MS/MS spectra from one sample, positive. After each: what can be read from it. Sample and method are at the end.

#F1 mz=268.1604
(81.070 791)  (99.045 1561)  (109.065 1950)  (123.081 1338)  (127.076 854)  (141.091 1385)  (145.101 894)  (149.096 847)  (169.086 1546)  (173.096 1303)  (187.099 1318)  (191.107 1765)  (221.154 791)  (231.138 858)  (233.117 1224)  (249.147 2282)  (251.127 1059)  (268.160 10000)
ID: Unassigned. RT = 133 s

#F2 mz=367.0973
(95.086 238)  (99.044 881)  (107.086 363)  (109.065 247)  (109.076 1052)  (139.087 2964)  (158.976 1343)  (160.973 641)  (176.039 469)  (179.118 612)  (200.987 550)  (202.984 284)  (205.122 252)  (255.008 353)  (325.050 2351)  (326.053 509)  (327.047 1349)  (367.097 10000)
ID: Neutral losses: C3H6 to 325.050. Small ions: 139.087 C7H11N2O+, 109.076 C6H9N2+, 109.065 C7H9O+, 107.086 C8H11+, 99.044 C5H7O2+, 95.086 C7H11+. RT = 240 s

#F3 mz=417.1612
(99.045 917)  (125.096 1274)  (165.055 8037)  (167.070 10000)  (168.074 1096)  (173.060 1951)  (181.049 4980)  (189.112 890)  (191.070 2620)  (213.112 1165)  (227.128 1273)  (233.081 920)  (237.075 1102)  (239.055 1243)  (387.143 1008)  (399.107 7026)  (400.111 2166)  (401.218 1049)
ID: Small ions: 125.096 C8H13O+, 99.045 C5H7O2+. RT = 232 s

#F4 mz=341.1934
(81.070 425)[C6H9+]  (93.070 414)[C7H9+]  (95.050 381)[C6H7O+]  (95.086 574)[C7H11+]  (99.045 481)[C5H7O2+]  (107.086 531)[C8H11+]  (109.065 396)[C7H9O+]  (109.101 341)[C8H13+]  (111.081 354)[C7H11O+]  (123.081 365)  (125.096 352)[C8H13O+]  (135.080 312)[C9H11O+]  (137.060 958)[C8H9O2+]  (153.091 497)[C9H13O2+ loss of C7H17NaO4]  (155.106 326)[C9H15O2+ loss of C7H15NaO4]  (161.060 335)[C10H9O2+ loss of C6H21NaO4]  (181.049 2805)  (341.193 10000)[precursor]
ID: C16H30NaO6+; most likely C16H30O6 as [M+Na]+. No structure assigned. Class: Fatty Acyls. This ion alone may not settle the call. (p = 0.93). RT = 226 s

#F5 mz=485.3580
(84.081 500)[C5H10N+ tetrahydropyridinium (piperidine type)]  (102.092 10000)[C5H12NO+]  (103.095 595)  (123.117 925)[C9H15+]  (128.107 551)[C7H14NO+]  (184.170 583)[C11H22NO+ (*C1CC(C)(C)N(CCO)C(C)(C)C1)]  (302.196 1401)[C15H28NO5+ (*OC(=O)CCC(=O)OC1CC(C)(C)N(CCO)C(C)(C)C1)]  (485.358 6948)[precursor]
ID: [M+H]+ of C26H48N2O6, probably CC1(C)CC(OC(=O)CCC(=O)OC2CC(C)(C)N(CCO)C(C)(C)C2)CC(C)(C)N1CCO. Class: Piperidines. (p = 0.72). RT = 135 s.
Chance of each structure for C26H48N2O6 [M+H]+: CC1(C)CC(OC(=O)CCC(=O)OC2CC(C)(C)N(CCO)C(C)(C)C2)CC(C)(C)N1CCO, p=0.72; CCON1C(C)(C)CC(OC(=O)CCC(=O)OC2CC(C)(C)N(OCC)C(C)(C)C2)CC1(C)C, p=0.04; something else, p=0.24

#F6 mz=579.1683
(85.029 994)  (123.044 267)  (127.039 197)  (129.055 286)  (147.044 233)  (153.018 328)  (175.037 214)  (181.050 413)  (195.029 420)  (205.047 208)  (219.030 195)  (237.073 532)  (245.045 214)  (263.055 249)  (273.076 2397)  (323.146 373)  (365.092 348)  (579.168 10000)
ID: Tentative formulas, best first: C25H32NaO14+, score 0.58. If right, neutral C25H32O14, [M+Na]+. Under C25H32NaO14+: fragments: 365.092 C10H21O14+, 323.146 C15H24NaO6+, 273.076 C15H13O5+, 263.055 C13H11O6+, 245.045 C13H9O5+, 237.073 C10H14NaO5+, 219.030 C11H7O5+, 205.047 C9H10NaO4+, 195.029 C9H7O5+, 181.050 C9H9O4+, 175.037 C8H8NaO3+, 153.018 C7H5O4+, 147.044 C9H7O2+, 129.055 C6H9O3+, 127.039 C6H7O3+, 123.044 C7H7O2+, 85.029 C4H5O2+. RT = 131 s

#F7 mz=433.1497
(85.029 3181)[C4H5O2+]  (107.049 10000)[C7H7O+]  (125.096 1682)[C8H13O+]  (131.049 4321)[C9H7O+]  (133.065 2209)[C9H9O+]  (147.080 1957)[C10H11O+]  (153.018 1494)[C7H5O4+]  (161.060 1768)[C10H9O2+]  (167.070 1901)[C9H11O3+]  (173.096 1923)[C12H13O+]  (181.049 2915)[C9H9O4+]  (187.112 3132)[C13H15O+]  (195.029 5913)[C9H7O5+]  (219.029 2852)[C11H7O5+]  (245.044 3955)[C13H9O5+ loss of C9H16O4]  (263.055 7139)[C13H11O6+ loss of C9H14O3]  (287.091 3345)[C16H15O5+ loss of C6H10O4]  (307.169 3660)
ID: C22H25O9+; most likely C22H24O9 as [M+H]+. No structure assigned. (p = 0.90). RT = 196 s

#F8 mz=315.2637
(81.070 767)[C6H9+]  (93.070 419)[C7H9+]  (95.086 771)[C7H11+]  (99.044 434)[C5H7O2+]  (107.050 1169)[C7H7O+]  (107.086 461)[C8H11+]  (109.065 446)[C7H9O+]  (109.102 455)[C8H13+]  (121.029 729)[C7H5O2+ loss of C10H30N2O]  (123.081 410)  (133.065 502)[C9H9O+ loss of C8H26N2O2]  (137.062 407)  (149.060 1282)[C9H9O2+ loss of C8H26N2O]  (161.060 423)  (212.201 10000)[C13H26NO+ loss of C4H9NO2]  (213.204 1881)  (255.102 443)  (283.097 1071)
ID: [M+H]+ of C17H34N2O3; best candidate, uncertain: 2-[3-(decanoylamino)propyl-dimethylazaniumyl]acetate, CCCCCCCCCC(=O)NCCC[N+](C)(C)CC(=O)[O-]. (p = 0.64). RT = 226 s.
Chance of each structure for C17H34N2O3 [M+H]+: 2-[3-(decanoylamino)propyl-dimethylazaniumyl]acetate, CCCCCCCCCC(=O)NCCC[N+](C)(C)CC(=O)[O-], p=0.64; something else, p=0.36

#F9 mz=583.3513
(80.055 1281)  (81.071 2964)[C6H9+]  (87.045 1199)[C4H7O2+]  (89.060 4858)[C4H9O2+]  (95.086 3809)[C7H11+]  (102.068 1423)  (109.102 3770)[C8H13+]  (121.101 1160)[C9H13+]  (123.117 1566)[C9H15+]  (133.086 2810)[C6H13O3+]  (133.101 1042)[C10H13+]  (177.112 964)[C8H17O4+]  (215.179 1881)[C16H23+]  (233.190 2563)[C16H25O+]  (251.200 10000)[C16H27O2+]  (252.204 1923)  (269.211 6108)[C16H29O3+]  (270.214 1216)
ID: C31H51O10+; most likely C31H50O10 as [M+H]+. No structure assigned. (p = 0.71). RT = 227 s

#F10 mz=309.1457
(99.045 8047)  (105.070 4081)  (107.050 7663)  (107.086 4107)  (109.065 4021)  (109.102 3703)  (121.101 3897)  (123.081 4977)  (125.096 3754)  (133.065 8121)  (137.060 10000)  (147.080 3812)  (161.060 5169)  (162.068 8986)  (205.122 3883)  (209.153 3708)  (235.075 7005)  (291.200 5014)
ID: Tentative formulas, best first: C13H26O6P+, score 0.55. If right, neutral C13H25O6P, [M+H]+. Under C13H26O6P+: main product ions: 209.153 C13H21O2+, 205.122 C13H17O2+, 161.060 C10H9O2+, 147.080 C10H11O+, 137.060 C8H9O2+, 133.065 C9H9O+, 125.096 C8H13O+, 121.101 C9H13+, 109.102 C8H13+, 109.065 C7H9O+, 107.086 C8H11+, 107.050 C7H7O+, 105.070 C8H9+, 99.045 C5H7O2+. RT = 217 s

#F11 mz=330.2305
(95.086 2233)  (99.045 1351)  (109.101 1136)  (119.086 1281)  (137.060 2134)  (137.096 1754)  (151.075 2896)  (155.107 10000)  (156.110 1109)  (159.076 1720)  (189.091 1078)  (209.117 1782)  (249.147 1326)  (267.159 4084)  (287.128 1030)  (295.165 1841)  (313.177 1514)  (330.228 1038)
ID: Small ions: 137.096 C9H13O+, 119.086 C9H11+, 109.101 C8H13+, 99.045 C5H7O2+, 95.086 C7H11+. RT = 170 s

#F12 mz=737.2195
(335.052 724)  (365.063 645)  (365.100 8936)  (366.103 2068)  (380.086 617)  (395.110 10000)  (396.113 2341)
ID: Tentative formulas, best first: C36H37N2O15+, score 0.23. RT = 249 s

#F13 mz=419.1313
(95.086 2355)[C7H11+]  (97.102 945)[C7H13+]  (107.086 1467)[C8H11+]  (125.096 1783)[C8H13O+]  (167.070 776)[C9H11O3+]  (167.107 3833)[C10H15O2+]  (168.110 763)  (189.112 1930)[C9H17O4+]  (213.112 1205)[C11H17O4+]  (215.128 2191)[C11H19O4+]  (227.128 3162)[C12H19O4+ loss of C7H5NaO5]  (245.138 2433)[C12H21O5+ loss of C7H3NaO4]  (371.076 845)  (385.222 3101)  (389.086 9146)[C17H18NaO9+ loss of C2H6]  (390.090 2227)  (404.110 1860)[C18H21NaO9+•]  (419.133 10000)[precursor]
ID: Best ion formula, uncertain: C19H24NaO9+. (p = 0.59). RT = 240 s

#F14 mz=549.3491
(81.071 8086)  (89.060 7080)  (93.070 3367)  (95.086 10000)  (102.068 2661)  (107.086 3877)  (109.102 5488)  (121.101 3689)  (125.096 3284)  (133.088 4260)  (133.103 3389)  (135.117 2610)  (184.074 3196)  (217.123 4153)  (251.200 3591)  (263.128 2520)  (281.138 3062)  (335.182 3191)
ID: Small ions: 135.117 C10H15+, 125.096 C8H13O+, 121.101 C9H13+, 109.102 C8H13+, 107.086 C8H11+, 95.086 C7H11+, 93.070 C7H9+, 89.060 C4H9O2+, 81.071 C6H9+. Often a marker: 89.060 (polyethylene glycol unit); isomers are possible. RT = 235 s

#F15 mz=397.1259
(81.071 1667)[C6H9+]  (83.086 1421)[C6H11+]  (93.070 1498)[C7H9+]  (95.050 1193)[C6H7O+]  (95.086 1995)[C7H11+]  (97.102 2844)[C7H13+]  (99.044 2329)[C5H7O2+]  (107.086 2507)[C8H11+]  (109.065 1239)[C7H9O+]  (109.102 5005)[C8H13+]  (119.086 1294)[C9H11+]  (123.081 1504)  (125.096 5020)[C8H13O+]  (155.107 1525)[C9H15O2+]  (189.112 2888)[C9H17O4+]  (209.117 1930)[C12H17O3+ loss of C8H5NaO4]  (227.127 2278)[C12H19O4+ loss of C8H3NaO3]  (397.125 10000)[precursor]
ID: Best ion formula, uncertain: C20H22NaO7+. (p = 0.88). RT = 254 s

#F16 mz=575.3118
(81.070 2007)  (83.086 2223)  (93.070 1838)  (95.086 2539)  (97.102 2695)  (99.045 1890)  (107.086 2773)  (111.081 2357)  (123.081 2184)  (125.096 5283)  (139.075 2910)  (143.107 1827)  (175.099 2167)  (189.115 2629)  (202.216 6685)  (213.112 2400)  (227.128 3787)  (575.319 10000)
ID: Tentative formulas, best first: C34H43N2O6+, score 0.26. Small ions: 143.107 C8H15O2+, 125.096 C8H13O+, 111.081 C7H11O+, 107.086 C8H11+, 99.045 C5H7O2+, 97.102 C7H13+, 95.086 C7H11+, 93.070 C7H9+, 83.086 C6H11+, 81.070 C6H9+. RT = 253 s

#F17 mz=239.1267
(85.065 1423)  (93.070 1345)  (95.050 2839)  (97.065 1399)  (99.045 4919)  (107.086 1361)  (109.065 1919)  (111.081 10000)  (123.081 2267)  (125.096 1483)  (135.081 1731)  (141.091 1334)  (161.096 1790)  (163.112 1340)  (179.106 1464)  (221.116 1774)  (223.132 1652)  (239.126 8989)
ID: Tentative formulas, best first: C13H19O4+, score 0.85. If right, neutral C13H18O4, [M+H]+. Under C13H19O4+: peaks explained: 179.106 C11H15O2+, 163.112 C11H15O+, 161.096 C11H13O+, 141.091 C8H13O2+, 135.081 C9H11O+, 125.096 C8H13O+, 111.081 C7H11O+, 109.065 C7H9O+, 107.086 C8H11+, 99.045 C5H7O2+, 97.065 C6H9O+, 95.050 C6H7O+, 93.070 C7H9+, 85.065 C5H9O+. Neutral losses: H2O to 221.116, C2H4O2 to 179.106. RT = 136 s

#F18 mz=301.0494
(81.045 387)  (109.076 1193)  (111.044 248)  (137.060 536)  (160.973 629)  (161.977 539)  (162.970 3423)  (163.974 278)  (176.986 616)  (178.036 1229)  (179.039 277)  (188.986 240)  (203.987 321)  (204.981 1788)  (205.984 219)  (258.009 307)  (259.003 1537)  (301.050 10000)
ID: Tentative formulas, best first: C11H13N2O6S+, score 0.16. Neutral losses: C3H6 to 259.003. Small ions: 111.044 C6H7O2+, 109.076 C6H9N2+, 81.045 C4H5N2+. RT = 225 s

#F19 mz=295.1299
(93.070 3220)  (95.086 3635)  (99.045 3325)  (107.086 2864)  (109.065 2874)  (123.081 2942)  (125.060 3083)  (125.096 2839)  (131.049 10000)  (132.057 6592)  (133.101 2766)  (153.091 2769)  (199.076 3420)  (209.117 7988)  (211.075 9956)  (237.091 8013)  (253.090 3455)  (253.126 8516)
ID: Small ions: 133.101 C10H13+, 125.096 C8H13O+, 125.060 C7H9O2+, 109.065 C7H9O+, 107.086 C8H11+, 99.045 C5H7O2+, 95.086 C7H11+, 93.070 C7H9+. RT = 216 s

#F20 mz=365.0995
(81.071 467)[C6H9+]  (93.070 496)[C7H9+]  (95.050 351)[C6H7O+]  (95.086 467)[C7H11+]  (99.045 778)[C5H7O2+]  (99.081 385)[C6H11O+]  (107.086 477)[C8H11+]  (109.065 410)[C7H9O+]  (109.102 407)[C8H13+]  (119.086 343)[C9H11+]  (121.101 341)[C9H13+]  (123.081 469)  (125.096 409)[C8H13O+]  (149.096 378)[C10H13O+]  (335.052 2161)[C17H12NaO6+ loss of C2H6]  (336.056 527)  (350.076 652)[C18H15NaO6+•]  (365.100 10000)[precursor]
ID: C19H18NaO6+; most likely C19H18O6 as [M+Na]+. No structure assigned. (p = 0.83). RT = 249 s

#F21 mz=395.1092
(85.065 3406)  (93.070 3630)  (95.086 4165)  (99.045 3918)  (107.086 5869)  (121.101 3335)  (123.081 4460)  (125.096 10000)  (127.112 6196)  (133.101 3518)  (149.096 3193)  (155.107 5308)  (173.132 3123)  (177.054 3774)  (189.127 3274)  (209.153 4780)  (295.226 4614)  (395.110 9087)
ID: Tentative formulas, best first: C18H23N2O4S2+, score 0.37; C15H24O10P+, score 0.24. Small ions: 173.132 C13H17+, 133.101 C10H13+, 127.112 C8H15O+, 125.096 C8H13O+, 121.101 C9H13+, 107.086 C8H11+, 99.045 C5H7O2+, 95.086 C7H11+, 93.070 C7H9+, 85.065 C5H9O+. RT = 251 s

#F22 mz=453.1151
(81.072 558)  (93.072 667)  (95.087 721)  (99.046 704)  (107.087 818)  (109.067 659)  (109.103 643)  (119.087 508)  (121.103 510)  (123.081 557)  (125.098 692)  (133.101 501)[C10H13+]  (149.096 538)[C10H13O+]  (350.269 509)  (423.068 10000)[C20H16NaO9+ loss of C2H6]  (424.072 2612)  (438.091 2234)[C21H19NaO9+•]  (453.115 8125)[precursor]
ID: Best ion formula, uncertain: C22H22NaO9+. (p = 0.53). RT = 252 s

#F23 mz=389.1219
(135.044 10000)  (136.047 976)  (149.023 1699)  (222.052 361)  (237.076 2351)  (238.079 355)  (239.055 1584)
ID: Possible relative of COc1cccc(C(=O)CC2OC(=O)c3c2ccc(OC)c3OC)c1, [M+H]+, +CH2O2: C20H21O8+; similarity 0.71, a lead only. Tentative formulas, best first: C20H21O8+, score 0.44. RT = 250 s

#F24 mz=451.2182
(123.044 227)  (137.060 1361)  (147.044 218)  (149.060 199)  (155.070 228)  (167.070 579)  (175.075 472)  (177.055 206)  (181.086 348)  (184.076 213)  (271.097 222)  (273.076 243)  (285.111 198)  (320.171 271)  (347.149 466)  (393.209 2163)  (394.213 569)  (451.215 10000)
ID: Small ions: 123.044 C7H7O2+. RT = 133 s

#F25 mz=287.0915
(81.070 2190)[C6H9+]  (93.070 862)[C7H9+ loss of C9H6O5]  (95.086 2756)  (97.102 869)  (107.086 928)[C8H11+ loss of C8H4O5]  (109.102 2610)  (121.101 1041)  (123.117 1013)  (125.096 955)  (133.101 827)  (153.018 10000)[C7H5O4+ loss of C9H10O]  (154.021 960)  (161.060 6055)[C10H9O2+ loss of C6H6O3]  (171.029 3276)[C7H7O5+ loss of C9H8]  (233.190 1088)  (251.200 3555)  (252.204 799)  (287.091 9141)[precursor]
ID: [M+H]+ of C16H14O5, probably isosakuranetin, COc1ccc(C2CC(=O)c3c(O)cc(O)cc3O2)cc1. (p = 0.78). RT = 196 s.
Chance of each structure for C16H14O5 [M+H]+: isosakuranetin, COc1ccc(C2CC(=O)c3c(O)cc(O)cc3O2)cc1, p=0.78; 2',4',6'-Trihydroxy-4-methoxychalcone, COc1ccc(C=CC(=O)c2c(O)cc(O)cc2O)cc1, p=0.03; something else, p=0.19

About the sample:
Organism or sample type: Homo sapiens
MS platform: Q Exactive
Preparation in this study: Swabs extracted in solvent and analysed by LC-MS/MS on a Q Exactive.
Area: right
Material: skin swab
Dataset: MS Group 3 through 3
Accession: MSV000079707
